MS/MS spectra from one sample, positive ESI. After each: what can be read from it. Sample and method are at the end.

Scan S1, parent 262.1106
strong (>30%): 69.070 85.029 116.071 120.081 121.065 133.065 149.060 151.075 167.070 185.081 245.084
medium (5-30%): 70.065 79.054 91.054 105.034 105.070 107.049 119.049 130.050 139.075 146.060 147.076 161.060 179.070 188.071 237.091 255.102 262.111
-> Ion formula probably C11H20NO4S+. Estimated probability 0.81. Observed at 1.8 min.
Fragment ions: 69.070 C5H9+ (loss of C6H11NO4S) | 70.065 C4H8N+ (loss of C7H12O4S) | 79.054 C6H7+ (loss of C5H13NO4S) | 85.029 C4H5O2+ (loss of C7H15NO2S) | 91.054 C7H7+ (loss of C4H13NO4S) | 105.034 C7H5O+ (loss of C4H15NO3S) | 105.070 C8H9+ (loss of C3H11NO4S) | 107.049 C7H7O+ (loss of C4H13NO3S) | 116.071 C5H10NO2+ (loss of C6H10O2S) | 119.049 C8H7O+ (loss of C3H13NO3S) | 120.081 C8H10N+ (loss of C3H10O4S) | 121.065 C8H9O+ (loss of C3H11NO3S) | 130.050 C5H8NO3+ (loss of C6H12OS) | 133.065 C9H9O+ (loss of C2H11NO3S) | 139.075 C8H11O2+ (loss of C3H9NO2S) | 146.060 C9H8NO+ (loss of C2H12O3S) | 149.060 C9H9O2+ (loss of C2H11NO2S) | 151.075 C9H11O2+ (loss of C2H9NO2S) | 161.060 C10H9O2+ (loss of CH11NO2S) | 167.070 C9H11O3+ (loss of C2H9NOS) | 179.070 C10H11O3+ (loss of CH9NOS) | 185.081 C9H13O4+ (loss of C2H7NS) | 245.084 C11H17O4S+ (loss of NH3) | 262.111 precursor

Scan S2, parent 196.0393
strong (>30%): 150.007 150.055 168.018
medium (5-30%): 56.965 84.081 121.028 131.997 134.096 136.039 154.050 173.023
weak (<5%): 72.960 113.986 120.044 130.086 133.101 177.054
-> Reads as calcium adduct ion (CaC6H10N3O2+). Estimated probability 0.55. Observed at 1.6 min.

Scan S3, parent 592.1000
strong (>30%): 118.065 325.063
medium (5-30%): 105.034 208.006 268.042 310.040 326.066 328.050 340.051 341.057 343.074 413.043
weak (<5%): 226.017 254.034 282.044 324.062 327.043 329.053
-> Low-mass fragments fit 118.065 C8H8N+. Tentative formulas, best first: C22H26NO16S+ 0.15. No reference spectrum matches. Observed at 1.6 min.

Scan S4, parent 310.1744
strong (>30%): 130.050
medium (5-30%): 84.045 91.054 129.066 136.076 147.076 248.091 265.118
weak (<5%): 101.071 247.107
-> Ion formula probably C15H24N3O4+. Estimated probability 0.89. Observed at 1.7 min.
Fragment ions: 84.045 C4H6NO+ | 91.054 C7H7+ | 129.066 C5H9N2O2+ (loss of C10H15NO2) | 130.050 C5H8NO3+ (loss of C10H16N2O) | 136.076 C8H10NO+ (loss of C7H14N2O3) | 147.076 C5H11N2O3+ (loss of C10H13NO) | 247.107 C13H15N2O3+ (loss of C2H9NO) | 265.118 C13H17N2O4+ (loss of C2H7N)

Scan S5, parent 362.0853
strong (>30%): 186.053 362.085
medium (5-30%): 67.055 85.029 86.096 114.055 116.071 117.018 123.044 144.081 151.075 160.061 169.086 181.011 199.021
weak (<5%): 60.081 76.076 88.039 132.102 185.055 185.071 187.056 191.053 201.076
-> Ion C15H17NNaO8+, likely [M+Na]+ of C15H17NO8; structure open. A better scan would help confirm this. Estimated probability 0.70. Observed at 1.5 min.
Fragment ions: 60.081 C3H10N+ | 67.055 C5H7+ | 85.029 C4H5O2+ | 86.096 C5H12N+ | 88.039 C3H6NO2+ | 114.055 C5H8NO2+ | 116.071 C5H10NO2+ | 117.018 C4H5O4+ | 123.044 C7H7O2+ | 144.081 C10H10N+ | 151.075 C9H11O2+ | 160.061 C6H10NO4+ | 169.086 C9H13O3+ (loss of C6H4NNaO5) | 181.011 C6H6NaO5+ (loss of C9H11NO3) | 186.053 C9H9NNaO2+ (loss of C6H8O6) | 199.021 C6H8NaO6+ (loss of C9H9NO2) | 201.076 C9H13O5+ (loss of C6H4NNaO3) | 362.085 precursor

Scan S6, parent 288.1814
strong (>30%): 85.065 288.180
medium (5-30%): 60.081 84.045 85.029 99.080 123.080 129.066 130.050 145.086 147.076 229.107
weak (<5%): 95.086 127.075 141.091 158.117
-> Ion C14H26NO5+, likely [M+H]+ of C14H25NO5; structure open. Estimated probability 0.89. Observed at 1.5 min.
Fragment ions: 60.081 C3H10N+ | 84.045 C4H6NO+ | 85.029 C4H5O2+ | 85.065 C5H9O+ | 95.086 C7H11+ (loss of C7H15NO5) | 99.080 C6H11O+ (loss of C8H15NO4) | 123.080 C8H11O+ (loss of C6H15NO4) | 127.075 C7H11O2+ (loss of C7H15NO3) | 130.050 C5H8NO3+ (loss of C9H18O2) | 145.086 C7H13O3+ (loss of C7H13NO2) | 229.107 C11H17O5+ (loss of C3H9N) | 288.180 precursor
Ranked candidates for C14H25NO5 [M+H]+: C[N+](C)(C)CC(CC(=O)[O-])OC(=O)CC1CCCCO1 (in silico): 0.09 | not listed: 0.91

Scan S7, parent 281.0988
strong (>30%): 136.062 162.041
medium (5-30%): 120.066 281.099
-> [M+H]+ of C10H12N6O4; best candidate, uncertain: 3-hydroxy-2-(7H-purin-6-ylcarbamoylamino)butanoic acid, CC(O)C(NC(=O)Nc1ncnc2nc[nH]c12)C(=O)O. Estimated probability 0.66. Observed at 1.7 min.
Fragment ions: 120.066 C4H10NO3+ (loss of C6H3N5O) | 136.062 C5H6N5+ (loss of C5H7NO4) | 162.041 C6H4N5O+ (loss of C4H9NO3) | 281.099 precursor
Ranked candidates for C10H12N6O4 [M+H]+: 3-hydroxy-2-(7H-purin-6-ylcarbamoylamino)butanoic acid, CC(O)C(NC(=O)Nc1ncnc2nc[nH]c12)C(=O)O: 0.66 | not listed: 0.34

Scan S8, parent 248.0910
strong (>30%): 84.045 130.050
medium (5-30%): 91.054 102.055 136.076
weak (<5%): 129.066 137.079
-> [M+H-H2O]+ of C13H15NO5; a weak lead is N-Phenylacetylglutamic acid, O=C(O)CCC(NC(=O)Cc1ccccc1)C(=O)O or something close to it. Estimated probability 0.63. Observed at 1.7 min.
Fragment ions: 84.045 C4H6NO+ (loss of C9H8O3) | 91.054 C7H7+ (loss of C6H7NO4) | 102.055 C4H8NO2+ (loss of C9H6O2) | 130.050 C5H8NO3+ (loss of C8H6O) | 136.076 C8H10NO+ (loss of C5H4O3)
Ranked candidates for C13H15NO5 [M+H-H2O]+: N-Phenylacetylglutamic acid, O=C(O)CCC(NC(=O)Cc1ccccc1)C(=O)O: 0.45 | not listed: 0.55

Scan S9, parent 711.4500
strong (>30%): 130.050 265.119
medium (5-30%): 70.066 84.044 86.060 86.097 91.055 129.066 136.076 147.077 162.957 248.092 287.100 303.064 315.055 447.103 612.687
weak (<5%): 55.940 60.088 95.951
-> Low-mass fragments fit 130.050 C5H8NO3+, 91.055 C7H7+, 86.097 C5H12N+, 86.060 C4H8NO+, 84.044 C4H6NO+, 70.066 C4H8N+. Possible markers: 70.066 (proline immonium). No confident formula. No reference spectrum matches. Observed at 1.7 min.

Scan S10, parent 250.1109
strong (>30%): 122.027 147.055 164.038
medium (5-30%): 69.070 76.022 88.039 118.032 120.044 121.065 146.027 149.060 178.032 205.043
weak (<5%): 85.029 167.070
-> Ion formula probably C10H20NO4S+. Likely class: Carboxylic acids and derivatives. Estimated probability 0.70. Observed at 1.6 min.
Fragment ions: 69.070 C5H9+ (loss of C5H11NO4S) | 76.022 C2H6NS+ (loss of C8H14O4) | 88.039 C3H6NO2+ (loss of C7H14O2S) | 118.032 C4H8NOS+ (loss of C6H12O3) | 120.044 C7H6NO+ (loss of C3H14O3S) | 121.065 C8H9O+ (loss of C2H11NO3S) | 122.027 C3H8NO2S+ (loss of C7H12O2) | 146.027 C5H8NO2S+ (loss of C5H12O2) | 164.038 C5H10NO3S+ (loss of C5H10O)
Ranked candidates for C10H19NO4S [M+H]+: N-acetylfelinine*, CC(=O)NC(CSC(C)(C)CCO)C(=O)O: 0.44 | not listed: 0.56

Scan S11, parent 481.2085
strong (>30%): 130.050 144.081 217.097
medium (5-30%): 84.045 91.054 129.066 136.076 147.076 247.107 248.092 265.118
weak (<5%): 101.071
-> Low-mass fragments fit 147.076 C5H11N2O3+, 144.081 C10H10N+, 130.050 C5H8NO3+, 129.066 C5H9N2O2+, 91.054 C7H7+, 84.045 C4H6NO+. No confident formula. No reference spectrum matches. Observed at 1.7 min.

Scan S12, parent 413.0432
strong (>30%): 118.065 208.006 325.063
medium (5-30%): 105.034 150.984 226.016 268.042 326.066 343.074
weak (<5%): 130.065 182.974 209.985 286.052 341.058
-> Reads as iron adduct ion (FeC18H17N2O6+). Estimated probability 0.65. Observed at 1.6 min.

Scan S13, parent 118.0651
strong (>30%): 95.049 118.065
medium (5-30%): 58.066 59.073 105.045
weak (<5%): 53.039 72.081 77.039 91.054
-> Ion formula probably C8H8N+. Observed at 1.6 min.

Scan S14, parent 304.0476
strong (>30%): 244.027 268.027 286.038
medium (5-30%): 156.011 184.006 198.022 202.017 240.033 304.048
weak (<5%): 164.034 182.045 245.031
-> Ion C11H14NO7S+, likely [M+H]+ of C11H13NO7S; structure open. Estimated probability 0.75. Observed at 1.7 min.
Fragment ions: 156.011 C6H6NO2S+ (loss of C5H8O5) | 164.034 C8H6NO3+ (loss of C3H8O4S) | 184.006 C7H6NO3S+ (loss of C4H8O4) | 198.022 C8H8NO3S+ (loss of C3H6O4) | 202.017 C7H8NO4S+ (loss of C4H6O3) | 240.033 C10H10NO4S+ (loss of CH2O2 + H2O) | 244.027 C9H10NO5S+ (loss of C2H4O2) | 268.027 C11H10NO5S+ (loss of 2 H2O) | 286.038 C11H12NO6S+ (loss of H2O) | 304.048 precursor

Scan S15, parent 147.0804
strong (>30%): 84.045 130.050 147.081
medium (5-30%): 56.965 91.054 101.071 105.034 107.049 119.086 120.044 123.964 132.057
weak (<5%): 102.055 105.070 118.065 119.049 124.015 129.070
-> The ion is C10H11O+. A better scan would help confirm this. Observed at 1.7 min.

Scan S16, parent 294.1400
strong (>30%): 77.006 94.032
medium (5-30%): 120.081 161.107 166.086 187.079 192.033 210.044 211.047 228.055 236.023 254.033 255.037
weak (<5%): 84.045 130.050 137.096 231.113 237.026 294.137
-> Low-mass fragments fit 161.107 C10H13N2+. Tentative formulas, best first: C13H20N5OS+ 0.18. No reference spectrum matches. Observed at 1.6 min.

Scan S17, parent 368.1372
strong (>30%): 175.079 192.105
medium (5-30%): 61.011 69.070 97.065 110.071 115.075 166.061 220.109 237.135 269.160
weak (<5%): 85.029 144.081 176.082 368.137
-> Mass differences fit C6H8O6 to 192.105. Low-mass fragments fit 69.070 C5H9+. Tentative formulas, best first: C14H26NO8S+ 0.40. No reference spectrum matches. Observed at 1.5 min.

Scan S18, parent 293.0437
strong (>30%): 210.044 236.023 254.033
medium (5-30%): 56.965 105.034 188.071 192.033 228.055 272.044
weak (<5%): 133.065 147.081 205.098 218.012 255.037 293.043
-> Reads as calcium adduct ion (CaC11H13N2O5+). Estimated probability 0.75. Observed at 1.7 min.

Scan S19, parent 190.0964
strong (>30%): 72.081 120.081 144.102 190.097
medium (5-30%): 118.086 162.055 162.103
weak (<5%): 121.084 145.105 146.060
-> Ion formula probably C10H12N3O+. The call may need more than this one scan. Observed at 1.6 min.

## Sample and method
Source: Homo sapiens
MS platform: Q Exactive
Sample: method: C18 positive ESI, Q Exactive; clinical group: healthy; material: urine; extract: methanol
Dataset: Amerindians UrbanizationGradient
Accession: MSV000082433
